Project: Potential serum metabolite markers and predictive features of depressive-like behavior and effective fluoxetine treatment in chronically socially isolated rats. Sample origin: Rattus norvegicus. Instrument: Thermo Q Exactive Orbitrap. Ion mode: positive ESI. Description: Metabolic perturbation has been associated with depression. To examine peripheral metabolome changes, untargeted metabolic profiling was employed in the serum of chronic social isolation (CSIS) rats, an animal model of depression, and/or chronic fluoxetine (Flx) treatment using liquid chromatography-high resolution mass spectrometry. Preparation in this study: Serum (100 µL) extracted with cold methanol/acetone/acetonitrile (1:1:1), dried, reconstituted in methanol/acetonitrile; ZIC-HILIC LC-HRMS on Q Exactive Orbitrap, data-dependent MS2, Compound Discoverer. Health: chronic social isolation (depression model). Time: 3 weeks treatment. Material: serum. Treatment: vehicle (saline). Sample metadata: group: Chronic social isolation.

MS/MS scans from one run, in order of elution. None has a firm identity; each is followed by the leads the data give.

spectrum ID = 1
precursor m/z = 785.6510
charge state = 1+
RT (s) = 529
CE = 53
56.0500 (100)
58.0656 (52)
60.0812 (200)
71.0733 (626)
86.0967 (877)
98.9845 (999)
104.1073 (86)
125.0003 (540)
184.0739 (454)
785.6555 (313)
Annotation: Probably SM 40:2;O2, C45H90N2O6P, as [M]+. Estimated probability 0.88.
Peak formulas, by exact mass: 56.0500: C3H6N+; 58.0656: C3H8N+; 60.0812: C3H10N+; 86.0967: C5H12N+; 98.9845: H4O4P+; 104.1073: C5H14NO+; 125.0003: C2H6O4P+; 184.0739: C5H15NO4P+; 785.6555: C45H90N2O6P+ precursor

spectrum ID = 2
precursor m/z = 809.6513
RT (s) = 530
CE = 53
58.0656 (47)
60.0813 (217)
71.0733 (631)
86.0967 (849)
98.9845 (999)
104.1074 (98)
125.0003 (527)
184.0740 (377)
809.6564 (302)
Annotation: Unknown.

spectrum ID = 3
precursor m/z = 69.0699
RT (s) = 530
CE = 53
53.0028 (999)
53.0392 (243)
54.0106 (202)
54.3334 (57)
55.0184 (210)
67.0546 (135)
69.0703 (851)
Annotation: Tentative composition C5H9+.

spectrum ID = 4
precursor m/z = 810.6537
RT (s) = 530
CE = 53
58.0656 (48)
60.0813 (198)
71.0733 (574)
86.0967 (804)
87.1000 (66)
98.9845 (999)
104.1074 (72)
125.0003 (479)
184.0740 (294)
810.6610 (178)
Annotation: Unassigned.

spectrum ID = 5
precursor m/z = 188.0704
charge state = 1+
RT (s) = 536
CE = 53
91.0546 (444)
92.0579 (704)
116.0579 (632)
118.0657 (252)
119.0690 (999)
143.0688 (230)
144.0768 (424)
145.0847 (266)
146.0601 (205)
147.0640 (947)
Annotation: Composition C11H10NO2+; not identified further. Much of the strong signal is not assigned to this ion.

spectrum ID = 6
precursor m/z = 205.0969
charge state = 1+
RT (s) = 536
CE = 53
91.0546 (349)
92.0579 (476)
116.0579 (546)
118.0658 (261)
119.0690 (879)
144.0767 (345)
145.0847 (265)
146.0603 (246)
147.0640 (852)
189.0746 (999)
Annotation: Composition C11H13N2O2+; not identified further. Much of the strong signal is not assigned to this ion.

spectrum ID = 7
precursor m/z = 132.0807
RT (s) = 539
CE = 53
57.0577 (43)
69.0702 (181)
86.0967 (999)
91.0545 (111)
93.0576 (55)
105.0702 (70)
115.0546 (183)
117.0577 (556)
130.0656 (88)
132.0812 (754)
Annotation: Composition C9H10N+; not identified further. May be an in-source fragment. The spectrum may be mixed.

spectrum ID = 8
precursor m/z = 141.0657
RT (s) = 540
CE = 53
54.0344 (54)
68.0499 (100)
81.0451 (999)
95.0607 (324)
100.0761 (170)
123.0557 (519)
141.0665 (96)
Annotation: Tentatively imidazole propionate, O=C(O)CCc1c[nH]cn1 (C6H8N2O2, [M+H]+). Likely class: Azoles. Estimated probability 0.52.
Peak formulas, by exact mass: 54.0344: C3H4N+ (loss of C3H5NO2); 68.0499: C4H6N+ (loss of C2H3NO2); 81.0451: C4H5N2+ (loss of C2H4O2); 95.0607: C5H7N2+ (loss of CH2O2); 123.0557: C6H7N2O+ (loss of H2O); 141.0665: C6H9N2O2+ precursor
Candidates for C6H8N2O2 [M+H]+, with the chance of each: imidazole propionate, O=C(O)CCc1c[nH]cn1 0.52; 2-(1,2-dihydropyrazin-2-yl)acetic acid, O=C(O)CC1C=NC=CN1 0.05; not listed 0.43

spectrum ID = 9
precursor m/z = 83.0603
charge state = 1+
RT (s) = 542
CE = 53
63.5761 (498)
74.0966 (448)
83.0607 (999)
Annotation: Composition C4H7N2+; not identified further. A better scan would help confirm this.

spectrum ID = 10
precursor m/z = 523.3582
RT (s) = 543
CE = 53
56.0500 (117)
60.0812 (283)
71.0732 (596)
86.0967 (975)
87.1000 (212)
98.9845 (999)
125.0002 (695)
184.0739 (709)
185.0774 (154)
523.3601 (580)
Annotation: Composition C26H53NO7P+; not identified further. Likely class: Glycerophospholipids. What was isolated is the M+1 isotope of that ion. Estimated probability 0.98.

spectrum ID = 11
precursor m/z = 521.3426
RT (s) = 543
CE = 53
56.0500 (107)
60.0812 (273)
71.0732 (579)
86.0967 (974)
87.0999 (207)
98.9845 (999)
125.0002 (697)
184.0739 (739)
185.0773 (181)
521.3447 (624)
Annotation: Probably LPC 18:2, C26H51NO7P, as [M]+. What was isolated is the M+1 isotope of that ion. Estimated probability 0.78.

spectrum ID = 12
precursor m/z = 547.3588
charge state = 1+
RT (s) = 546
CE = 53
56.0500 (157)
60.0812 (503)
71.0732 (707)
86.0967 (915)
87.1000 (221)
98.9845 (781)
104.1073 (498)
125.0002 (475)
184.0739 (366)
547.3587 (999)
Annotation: No annotation.

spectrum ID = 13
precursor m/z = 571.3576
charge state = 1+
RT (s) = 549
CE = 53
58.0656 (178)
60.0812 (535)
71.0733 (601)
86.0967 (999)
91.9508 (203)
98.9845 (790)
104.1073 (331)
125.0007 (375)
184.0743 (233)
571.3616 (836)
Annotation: Likely formula C30H52NO7P ([M+H]+, ion C30H53NO7P+). Likely class: Glycerophospholipids. What was isolated is the M+1 isotope of that ion. Estimated probability 0.81.

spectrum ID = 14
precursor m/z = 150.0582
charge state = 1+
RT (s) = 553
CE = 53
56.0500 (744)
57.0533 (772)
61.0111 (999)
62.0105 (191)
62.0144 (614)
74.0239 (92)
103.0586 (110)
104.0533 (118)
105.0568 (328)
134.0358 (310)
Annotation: Likely Methionine, CSCCC(N)C(=O)O (C5H11NO2S, [M+H]+). Likely class: Carboxylic acids and derivatives. Estimated probability 0.85.
Peak formulas, by exact mass: 56.0500: C3H6N+ (loss of C2H6O2S); 61.0111: C2H5S+ (loss of C3H7NO2); 74.0239: C2H4NO2+ (loss of C3H8S); 104.0533: C4H10NS+ (loss of CH2O2)
Candidates for C5H11NO2S [M+H]+, with the chance of each: Methionine, CSCCC(N)C(=O)O 0.85; not listed 0.15

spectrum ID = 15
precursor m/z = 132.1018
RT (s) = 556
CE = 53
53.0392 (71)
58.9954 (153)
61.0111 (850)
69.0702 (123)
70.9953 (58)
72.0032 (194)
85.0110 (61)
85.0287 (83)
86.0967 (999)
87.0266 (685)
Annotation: Likely formula C6H13NO2 ([M+H]+, ion C6H14NO2+). Much of the strong signal is not assigned to this ion.

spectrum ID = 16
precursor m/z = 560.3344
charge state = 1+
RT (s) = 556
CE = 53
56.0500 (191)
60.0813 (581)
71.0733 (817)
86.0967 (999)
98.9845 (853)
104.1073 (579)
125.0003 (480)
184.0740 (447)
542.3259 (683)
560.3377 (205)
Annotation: Likely formula C28H50NO8P ([M+H]+, ion C28H51NO8P+). Likely class: Glycerophospholipids. Estimated probability 0.74.
Peak formulas, by exact mass: 56.0500: C3H6N+; 60.0813: C3H10N+; 86.0967: C5H12N+; 98.9845: H4O4P+; 104.1073: C5H14NO+; 125.0003: C2H6O4P+; 184.0740: C5H15NO4P+; 542.3259: C28H49NO7P+ (loss of H2O); 560.3377: C28H51NO8P+ precursor

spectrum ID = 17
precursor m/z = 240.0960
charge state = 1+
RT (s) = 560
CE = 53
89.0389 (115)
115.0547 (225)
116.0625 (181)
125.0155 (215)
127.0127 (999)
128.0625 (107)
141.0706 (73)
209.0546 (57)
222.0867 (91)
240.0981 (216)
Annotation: Composition C13H17ClNO+; not identified further. What was isolated is the M+2 isotope of that ion.

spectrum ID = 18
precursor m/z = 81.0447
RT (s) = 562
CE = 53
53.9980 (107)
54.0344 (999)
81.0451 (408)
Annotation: Likely formula C4H4N2 ([M+H]+, ion C4H5N2+). Estimated probability 0.88.
Peak formulas, by exact mass: 54.0344: C3H4N+ (loss of HCN); 81.0451: C4H5N2+ precursor
Candidates for C4H4N2 [M+H]+, with the chance of each: Pyrimidine, c1cncnc1 0.29; Pyridazine, c1ccnnc1 0.07; Pyrazine, c1cnccn1 0.07; not listed 0.57

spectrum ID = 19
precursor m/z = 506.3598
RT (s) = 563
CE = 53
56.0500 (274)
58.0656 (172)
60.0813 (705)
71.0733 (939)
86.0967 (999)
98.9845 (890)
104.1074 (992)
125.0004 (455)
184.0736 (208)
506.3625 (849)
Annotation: Likely formula C26H52NO6P ([M+H]+, ion C26H53NO6P+). Likely class: Glycerophospholipids. Estimated probability 0.91.
Peak formulas, by exact mass: 56.0500: C3H6N+; 58.0656: C3H8N+; 60.0813: C3H10N+; 86.0967: C5H12N+; 98.9845: H4O4P+; 104.1074: C5H14NO+; 125.0004: C2H6O4P+; 184.0736: C5H15NO4P+; 506.3625: C26H53NO6P+ precursor

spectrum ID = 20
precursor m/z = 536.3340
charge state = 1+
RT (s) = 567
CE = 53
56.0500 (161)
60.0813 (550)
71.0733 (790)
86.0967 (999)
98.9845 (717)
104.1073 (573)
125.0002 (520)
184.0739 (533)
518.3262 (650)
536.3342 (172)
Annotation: Probably PC 18:1, C26H50NO8P, as [M+H]+. Estimated probability 0.82.
Peak formulas, by exact mass: 56.0500: C3H6N+; 60.0813: C3H10N+; 86.0967: C5H12N+; 98.9845: H4O4P+; 104.1073: C5H14NO+; 125.0002: C2H6O4P+; 184.0739: C5H15NO4P+; 518.3262: C26H49NO7P+ (loss of H2O); 536.3342: C26H51NO8P+ precursor

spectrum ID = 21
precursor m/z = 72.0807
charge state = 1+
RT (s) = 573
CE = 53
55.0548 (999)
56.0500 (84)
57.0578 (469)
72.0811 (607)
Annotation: Composition C4H10N+; not identified further. May be an in-source fragment. Estimated probability 1.00.
Peak formulas, by exact mass: 55.0548: C4H7+ (loss of NH3); 56.0500: C3H6N+ (loss of CH4); 72.0811: C4H10N+ precursor

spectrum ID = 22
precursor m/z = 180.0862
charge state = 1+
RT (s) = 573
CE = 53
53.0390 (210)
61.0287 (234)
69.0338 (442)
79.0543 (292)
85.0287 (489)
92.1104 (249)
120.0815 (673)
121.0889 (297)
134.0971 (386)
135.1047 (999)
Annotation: Composition C6H14NO5+; not identified further.

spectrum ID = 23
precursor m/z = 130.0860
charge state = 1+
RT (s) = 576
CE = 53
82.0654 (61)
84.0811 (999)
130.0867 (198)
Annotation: Likely formula C6H11NO2 ([M+H]+, ion C6H12NO2+). Estimated probability 0.77.
Peak formulas, by exact mass: 82.0654: C5H8N+ (loss of CH4O2); 84.0811: C5H10N+ (loss of CH2O2); 130.0867: C6H12NO2+ precursor
Candidates for C6H11NO2 [M+H]+, with the chance of each: Pipecolic acid, O=C(O)C1CCCCN1 0.10; not listed 0.90

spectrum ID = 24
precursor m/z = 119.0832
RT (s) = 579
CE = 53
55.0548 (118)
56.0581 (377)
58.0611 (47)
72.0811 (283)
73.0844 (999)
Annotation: No confident match or formula. The spectrum may be mixed.

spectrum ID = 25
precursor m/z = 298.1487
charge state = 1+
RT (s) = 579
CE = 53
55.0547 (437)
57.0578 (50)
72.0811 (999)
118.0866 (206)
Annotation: Neutral losses: C6H12O6 to 118.0866. Ranked ion formulas (unconfirmed): C11H24NO8+, score 0.83. Top candidate: [M+H]+ of C11H23NO8. Assuming C11H24NO8+: fragment formulas: 118.0866 C5H12NO2+, 72.0811 C4H10N+, 55.0547 C4H7+.

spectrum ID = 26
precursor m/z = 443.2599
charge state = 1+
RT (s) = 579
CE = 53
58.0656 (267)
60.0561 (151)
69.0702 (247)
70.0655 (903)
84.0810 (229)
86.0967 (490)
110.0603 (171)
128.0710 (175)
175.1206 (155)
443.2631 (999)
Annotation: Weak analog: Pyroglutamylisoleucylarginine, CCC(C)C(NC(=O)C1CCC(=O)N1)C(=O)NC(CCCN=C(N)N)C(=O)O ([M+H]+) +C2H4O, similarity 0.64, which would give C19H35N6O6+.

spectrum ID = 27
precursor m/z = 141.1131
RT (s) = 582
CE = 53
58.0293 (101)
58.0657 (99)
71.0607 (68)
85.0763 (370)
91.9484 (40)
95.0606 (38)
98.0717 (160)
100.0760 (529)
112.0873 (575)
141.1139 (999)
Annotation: Likely Methenamine, C1N2CN3CN1CN(C2)C3 (C6H12N4, [M+H]+). Likely class: Diazinanes. Estimated probability 0.80.
Peak formulas, by exact mass: 58.0657: C3H8N+ (loss of C3H5N3); 71.0607: C3H7N2+ (loss of C3H6N2); 85.0763: C4H9N2+ (loss of C2H4N2); 95.0606: C5H7N2+ (loss of CH6N2); 98.0717: C4H8N3+ (loss of C2H5N); 112.0873: C5H10N3+ (loss of CH3N); 141.1139: C6H13N4+ precursor
Candidates for C6H12N4 [M+H]+, with the chance of each: Methenamine, C1N2CN3CN1CN(C2)C3 0.80; not listed 0.20

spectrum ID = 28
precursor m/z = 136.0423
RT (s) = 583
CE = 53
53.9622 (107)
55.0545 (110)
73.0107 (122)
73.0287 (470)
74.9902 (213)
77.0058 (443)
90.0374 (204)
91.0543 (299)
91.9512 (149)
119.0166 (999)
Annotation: Likely Methylcysteine, CSCC(N)C(=O)O (C4H9NO2S, [M+H]+). Likely class: Carboxylic acids and derivatives. Estimated probability 0.83.
Peak formulas, by exact mass: 55.0545: C4H7+ (loss of H3NO2S); 73.0107: C3H5S+ (loss of CH5NO2); 73.0287: C3H5O2+ (loss of CH5NS); 74.9902: C2H3OS+ (loss of C2H7NO); 77.0058: C2H5OS+ (loss of C2H5NO); 90.0374: C3H8NS+ (loss of CH2O2); 119.0166: C4H7O2S+ (loss of NH3)
Candidates for C4H9NO2S [M+H]+, with the chance of each: Methylcysteine, CSCC(N)C(=O)O 0.83; not listed 0.17

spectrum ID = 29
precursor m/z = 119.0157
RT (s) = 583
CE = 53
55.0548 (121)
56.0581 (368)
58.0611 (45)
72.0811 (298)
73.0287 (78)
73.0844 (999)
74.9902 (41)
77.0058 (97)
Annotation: Unassigned. The spectrum may be mixed.

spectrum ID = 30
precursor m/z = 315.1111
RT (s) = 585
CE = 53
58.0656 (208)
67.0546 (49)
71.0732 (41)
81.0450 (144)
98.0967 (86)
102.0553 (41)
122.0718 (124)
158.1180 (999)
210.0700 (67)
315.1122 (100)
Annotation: Ranked ion formulas (unconfirmed): C12H19N4O4S+, score 0.59. Top candidate: [M+H]+ of C12H18N4O4S. Assuming C12H19N4O4S+: main product ions: 210.0700 C9H12N3OS+, 158.1180 C8H16NO2+, 122.0718 C6H8N3+, 102.0553 C4H8NO2+, 98.0967 C6H12N+, 81.0450 C4H5N2+, 67.0546 C5H7+, 58.0656 C3H8N+.
